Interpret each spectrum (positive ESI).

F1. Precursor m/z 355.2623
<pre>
91.051(3.3)
93.065(1.1)
95.082(1.9)
101.057(1.0)
103.050(1.2)
105.068(13.0) [C8H9+]
107.084(6.9) [C8H11+]
109.100(1.4) [C8H13+]
117.067(1.8)
119.085(7.2) [C9H11+]
121.101(2.3) [C9H13+]
129.071(1.4)
130.073(1.2)
131.085(2.8) [C10H11+]
133.100(2.3) [C10H13+]
143.085(1.2) [C11H11+]
145.106(1.2)
171.117(1.0) [C13H15+]
259.172(2.3)
261.183(2.3) [C17H25O2+]
273.187(0.9) [C18H25O2+]
287.205(1.1)
299.202(1.6) [C20H27O2+]
319.240(3.1) [C24H31+]
320.238(1.0)
337.249(6.1) [C24H33O+]
338.248(1.5)
355.262(100.0) [C24H35O2+ precursor]
</pre>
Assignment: Tentative composition C24H35O2+. Confidence 0.61. Retention time: 16.5 min.

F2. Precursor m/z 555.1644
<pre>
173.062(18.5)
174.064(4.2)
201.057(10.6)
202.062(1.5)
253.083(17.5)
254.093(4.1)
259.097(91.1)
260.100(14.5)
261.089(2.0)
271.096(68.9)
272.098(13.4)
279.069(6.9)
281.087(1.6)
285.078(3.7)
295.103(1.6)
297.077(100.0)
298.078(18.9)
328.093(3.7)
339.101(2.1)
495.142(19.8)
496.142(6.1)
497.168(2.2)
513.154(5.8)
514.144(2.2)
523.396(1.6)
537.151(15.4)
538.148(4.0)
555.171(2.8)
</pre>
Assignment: Mass differences fit H2O to 537.151, C2H4O2 to 495.142. Ranked ion formulas (unconfirmed): C24H31N2O11S+, score 0.34. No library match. Retention time: 16.7 min.

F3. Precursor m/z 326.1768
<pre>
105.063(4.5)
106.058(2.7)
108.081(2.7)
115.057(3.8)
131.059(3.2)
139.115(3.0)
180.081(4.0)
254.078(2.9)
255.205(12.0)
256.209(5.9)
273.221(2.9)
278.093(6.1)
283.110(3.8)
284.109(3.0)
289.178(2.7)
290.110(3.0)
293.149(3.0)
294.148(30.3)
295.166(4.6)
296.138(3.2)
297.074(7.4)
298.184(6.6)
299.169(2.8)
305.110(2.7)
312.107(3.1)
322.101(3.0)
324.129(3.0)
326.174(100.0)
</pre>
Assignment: [M+H]+ of C20H23NO3; best candidate, uncertain: COC1CCC(C(=O)c2ccc3nc4c(cc3c2)CCCO4)CC1. Retention time: 16.7 min.

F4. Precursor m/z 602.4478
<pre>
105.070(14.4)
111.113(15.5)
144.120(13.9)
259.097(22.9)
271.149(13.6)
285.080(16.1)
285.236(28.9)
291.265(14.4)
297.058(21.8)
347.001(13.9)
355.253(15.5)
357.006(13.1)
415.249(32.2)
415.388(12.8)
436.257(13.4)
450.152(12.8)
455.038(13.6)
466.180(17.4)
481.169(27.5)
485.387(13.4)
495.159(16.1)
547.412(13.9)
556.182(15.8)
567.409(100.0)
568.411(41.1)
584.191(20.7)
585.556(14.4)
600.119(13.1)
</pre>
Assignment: Mass differences fit H2O + NH3 to 567.409. By mass alone: 105.070 C8H9+. Formula: undetermined. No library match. Retention time: 16.7 min.

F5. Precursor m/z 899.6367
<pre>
293.080(40.2) [C18H13O4+]
306.196(41.3)
340.167(38.0) [C24H22NO+]
352.165(43.5)
363.123(37.0) [C22H19O5+]
385.106(38.0) [C24H17O5+]
414.307(46.7)
414.368(50.0)
432.304(100.0)
433.318(80.4)
436.120(42.4)
449.167(38.0)
450.332(37.0) [C30H44NO2+]
454.237(39.1)
470.128(64.1)
472.311(67.4) [C21H46NO10+]
473.134(39.1)
488.134(45.7)
494.296(59.8) [C23H44NO10+]
510.190(60.9)
557.249(44.6)
569.353(37.0) [C33H49N2O6+]
577.127(82.6)
606.128(39.1)
619.164(38.0)
630.138(41.3)
651.055(46.7)
701.339(41.3)
</pre>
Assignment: Ion formula C52H87N2O10+; adduct and structure open. A better scan would help confirm this. Confidence 0.97. Retention time: 16.9 min.
Ranked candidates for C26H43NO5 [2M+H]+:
glycodeoxycholic acid, CC(CCC(=O)NCC(=O)O)C1CCC2C3CCC4CC(O)CCC4(C)C3CC(O)C12C (0.30)
Glycoursodeoxycholic acid, CC(CCC(=O)NCC(=O)O)C1CCC2C3C(O)CC4CC(O)CCC4(C)C3CCC12C (0.08)
Glycohyodeoxycholic acid, CC(CCC(=O)NCC(=O)O)C1CCC2C3CC(O)C4CC(O)CCC4(C)C3CCC12C (0.03)
not listed (0.59)

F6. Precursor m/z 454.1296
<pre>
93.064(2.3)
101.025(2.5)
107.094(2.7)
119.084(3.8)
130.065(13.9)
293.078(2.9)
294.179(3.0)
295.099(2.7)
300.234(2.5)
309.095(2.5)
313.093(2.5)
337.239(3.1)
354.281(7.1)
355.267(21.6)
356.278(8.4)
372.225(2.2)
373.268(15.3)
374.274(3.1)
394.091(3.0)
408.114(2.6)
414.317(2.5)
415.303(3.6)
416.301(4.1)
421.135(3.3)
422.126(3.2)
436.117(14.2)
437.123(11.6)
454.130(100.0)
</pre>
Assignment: Mass differences fit H2O to 436.117. By mass alone: 130.065 C9H8N+. Formula: undetermined. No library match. Retention time: 16.9 min.

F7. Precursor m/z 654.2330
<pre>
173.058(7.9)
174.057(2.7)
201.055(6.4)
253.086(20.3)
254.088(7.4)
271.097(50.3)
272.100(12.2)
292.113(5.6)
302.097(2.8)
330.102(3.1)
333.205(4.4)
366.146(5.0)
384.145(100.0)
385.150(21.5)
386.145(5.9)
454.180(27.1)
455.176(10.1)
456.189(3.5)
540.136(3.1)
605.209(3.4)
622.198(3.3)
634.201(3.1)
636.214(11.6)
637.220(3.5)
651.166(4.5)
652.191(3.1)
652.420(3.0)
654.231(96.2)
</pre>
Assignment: Ranked ion formulas (unconfirmed): C37H36NO10+, score 0.15. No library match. Retention time: 17.0 min.

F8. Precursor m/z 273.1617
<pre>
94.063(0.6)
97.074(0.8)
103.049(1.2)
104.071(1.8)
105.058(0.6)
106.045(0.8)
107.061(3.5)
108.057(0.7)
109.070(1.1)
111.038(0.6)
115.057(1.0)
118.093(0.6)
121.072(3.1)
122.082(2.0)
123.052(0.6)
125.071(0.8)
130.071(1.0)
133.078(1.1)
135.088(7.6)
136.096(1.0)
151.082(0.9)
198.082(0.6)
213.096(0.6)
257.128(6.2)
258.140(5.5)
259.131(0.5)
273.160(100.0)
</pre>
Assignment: By mass alone: 136.096 C5H14NO3+, 104.071 C4H10NO2+. Formula: undetermined. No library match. Retention time: 17.0 min.

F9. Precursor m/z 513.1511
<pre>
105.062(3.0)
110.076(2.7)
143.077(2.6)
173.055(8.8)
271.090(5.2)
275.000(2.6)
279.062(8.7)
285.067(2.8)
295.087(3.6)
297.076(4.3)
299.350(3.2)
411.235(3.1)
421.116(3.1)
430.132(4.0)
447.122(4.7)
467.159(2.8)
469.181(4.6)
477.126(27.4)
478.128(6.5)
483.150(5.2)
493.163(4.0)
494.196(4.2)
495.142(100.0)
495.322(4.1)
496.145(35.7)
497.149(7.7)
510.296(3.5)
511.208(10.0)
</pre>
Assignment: Mass differences fit H2O to 495.142, 2 H2O to 477.126. Ranked ion formulas (unconfirmed): C25H25N2O10+, score 0.30. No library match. Retention time: 17.0 min.

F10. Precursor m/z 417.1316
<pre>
104.052(2.9)
173.059(3.3)
201.062(3.0)
270.097(3.2)
279.066(2.9)
279.200(2.3)
284.098(2.1)
285.074(6.6) [C16H13O5+]
297.076(100.0) [C17H13O5+]
298.084(18.6)
299.085(6.0)
302.100(7.2)
309.114(3.9)
311.121(2.4)
340.141(2.3)
355.112(2.0)
369.126(4.3)
379.112(2.5)
380.113(2.1)
381.110(7.8) [C25H17O4+]
381.315(2.6)
396.119(2.7)
397.129(19.8)
398.122(11.6)
399.120(33.3) [C25H19O5+]
400.129(5.8)
415.354(3.8)
417.137(7.1)
</pre>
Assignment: Tentative composition C25H21O6+. Confidence 0.78. Retention time: 17.0 min.

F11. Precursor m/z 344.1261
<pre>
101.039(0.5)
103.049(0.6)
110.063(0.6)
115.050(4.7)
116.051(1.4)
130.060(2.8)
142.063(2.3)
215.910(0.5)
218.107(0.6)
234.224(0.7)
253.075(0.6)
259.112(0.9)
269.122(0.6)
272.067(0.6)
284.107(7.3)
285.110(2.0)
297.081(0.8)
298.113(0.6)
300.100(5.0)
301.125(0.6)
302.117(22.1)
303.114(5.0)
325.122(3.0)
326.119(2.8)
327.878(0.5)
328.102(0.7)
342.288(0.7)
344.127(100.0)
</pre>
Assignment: Ranked ion formulas (unconfirmed): C14H22N3O5S+, score 0.16. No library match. Retention time: 17.2 min.

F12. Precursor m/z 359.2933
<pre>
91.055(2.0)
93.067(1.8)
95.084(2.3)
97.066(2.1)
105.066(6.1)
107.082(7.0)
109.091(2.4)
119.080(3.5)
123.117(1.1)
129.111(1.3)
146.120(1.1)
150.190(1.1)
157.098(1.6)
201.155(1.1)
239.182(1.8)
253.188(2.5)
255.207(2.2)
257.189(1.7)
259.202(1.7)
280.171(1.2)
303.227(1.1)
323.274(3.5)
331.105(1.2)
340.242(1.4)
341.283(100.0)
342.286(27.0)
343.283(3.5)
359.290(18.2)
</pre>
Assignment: Mass differences fit H2O to 341.283. Ranked ion formulas (unconfirmed): C24H39O2+, score 0.78. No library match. Retention time: 17.3 min.

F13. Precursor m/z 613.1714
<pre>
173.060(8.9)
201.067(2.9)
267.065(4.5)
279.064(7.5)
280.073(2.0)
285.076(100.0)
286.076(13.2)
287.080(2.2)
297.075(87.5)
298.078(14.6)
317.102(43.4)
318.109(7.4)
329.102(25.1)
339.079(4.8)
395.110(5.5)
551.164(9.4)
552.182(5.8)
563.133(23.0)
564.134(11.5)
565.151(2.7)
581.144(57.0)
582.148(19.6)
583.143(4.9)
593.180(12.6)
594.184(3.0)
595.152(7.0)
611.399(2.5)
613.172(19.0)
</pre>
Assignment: Mass differences fit CH4O to 581.144. Ranked ion formulas (unconfirmed): C34H29O11+, score 0.27. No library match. Retention time: 17.4 min.

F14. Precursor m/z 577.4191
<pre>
100.038(8.5) [C4H6NO2+]
105.065(6.5) [C3H9N2O2+]
107.102(3.1)
119.086(5.3) [C9H11+]
123.105(2.3)
147.112(3.5)
281.138(2.0)
339.270(3.3)
385.248(2.0)
424.360(4.3) [C29H46NO+]
440.121(2.1)
441.374(4.8) [C30H49O2+]
442.111(2.0)
450.323(2.3)
454.134(2.4)
523.388(17.6) [C33H51N2O3+]
524.401(3.6)
525.278(2.2)
541.396(64.1) [C33H53N2O4+]
542.407(21.8)
543.417(4.0)
548.242(2.3)
558.852(2.1)
559.407(100.0) [C33H55N2O5+]
560.410(30.3)
561.405(6.9)
575.347(4.9)
577.418(52.6) [C33H57N2O6+ precursor]
</pre>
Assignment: C33H57N2O6+; most likely C33H56N2O6 as [M+H]+. No structure assigned. Confidence 0.78. Retention time: 17.4 min.

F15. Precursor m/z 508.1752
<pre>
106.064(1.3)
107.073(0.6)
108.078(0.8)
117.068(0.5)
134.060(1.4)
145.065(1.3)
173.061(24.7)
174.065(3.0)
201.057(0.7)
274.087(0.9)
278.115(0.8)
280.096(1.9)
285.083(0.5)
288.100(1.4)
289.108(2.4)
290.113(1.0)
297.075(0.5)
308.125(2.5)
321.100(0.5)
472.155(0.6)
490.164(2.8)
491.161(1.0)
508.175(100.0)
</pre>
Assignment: Mass differences fit H2O to 490.164. Ranked ion formulas (unconfirmed): C26H31NNaO6S+, score 0.48; C23H30N3O8S+, score 0.14. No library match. Retention time: 17.5 min.

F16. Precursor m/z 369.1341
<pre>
103.053(2.0)
115.061(1.6)
141.071(1.9)
173.059(7.0) [C11H9O2+]
201.063(4.1)
229.083(2.8)
267.103(3.2)
279.070(6.9)
280.055(1.8)
285.082(2.2)
297.076(100.0) [C17H13O5+]
298.079(19.0)
298.184(2.8)
299.087(4.5) [C17H15O5+]
310.120(2.5)
312.093(1.7)
328.143(2.5)
334.125(4.0)
335.124(4.2)
337.105(84.6) [C20H17O5+]
338.115(18.0)
339.114(3.4)
344.281(3.2)
351.150(10.3)
352.144(4.9)
355.125(2.0)
367.223(1.6)
369.130(4.5) [C21H21O6+ precursor]
</pre>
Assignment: Tentative composition C21H21O6+. Confidence 0.83. Retention time: 17.6 min.

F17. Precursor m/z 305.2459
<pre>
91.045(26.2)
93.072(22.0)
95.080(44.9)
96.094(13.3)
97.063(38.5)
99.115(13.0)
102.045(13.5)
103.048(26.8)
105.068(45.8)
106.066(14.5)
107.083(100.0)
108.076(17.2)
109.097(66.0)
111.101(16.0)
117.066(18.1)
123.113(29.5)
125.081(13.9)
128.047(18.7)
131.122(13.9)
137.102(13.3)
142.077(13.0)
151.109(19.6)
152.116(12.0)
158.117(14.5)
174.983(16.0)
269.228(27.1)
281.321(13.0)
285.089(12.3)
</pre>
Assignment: Tentative composition C20H33O2+. Much of the strong signal is not assigned to this ion. Retention time: 17.6 min.

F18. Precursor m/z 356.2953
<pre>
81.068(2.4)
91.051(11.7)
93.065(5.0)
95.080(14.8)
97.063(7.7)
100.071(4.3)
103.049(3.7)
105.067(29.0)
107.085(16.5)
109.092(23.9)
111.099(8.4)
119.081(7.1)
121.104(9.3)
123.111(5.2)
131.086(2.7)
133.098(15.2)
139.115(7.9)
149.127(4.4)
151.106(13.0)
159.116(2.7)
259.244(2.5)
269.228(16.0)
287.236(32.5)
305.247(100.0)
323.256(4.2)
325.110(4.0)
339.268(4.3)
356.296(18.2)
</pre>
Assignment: Tentative composition C24H38NO+. Another ion of the same compound would help confirm this. Much of the strong signal is not assigned to this ion. Retention time: 17.7 min.

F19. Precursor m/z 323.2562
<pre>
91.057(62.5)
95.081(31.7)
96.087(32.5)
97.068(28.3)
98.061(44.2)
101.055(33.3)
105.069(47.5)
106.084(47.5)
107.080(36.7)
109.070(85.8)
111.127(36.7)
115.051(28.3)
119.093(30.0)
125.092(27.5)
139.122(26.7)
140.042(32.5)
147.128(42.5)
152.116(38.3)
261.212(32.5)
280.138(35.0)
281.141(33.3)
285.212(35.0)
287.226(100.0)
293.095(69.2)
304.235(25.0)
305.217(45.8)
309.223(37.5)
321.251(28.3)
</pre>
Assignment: By mass alone: 107.080 C3H11N2O2+, 106.084 C4H12NO2+, 98.061 C5H8NO+. Formula: undetermined. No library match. Retention time: 17.7 min.

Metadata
Organism or sample type: Bacteria (unidentified marine isolate)
Mass spectrometer: micrOTOF-Q II
Sample metadata: medium: A1 liquid medium; insecticidal activity class: B; material: bacterial culture extract; extract: ethyl acetate; method: C18 reverse phase, ESI positive, micrOTOF-Q II
Data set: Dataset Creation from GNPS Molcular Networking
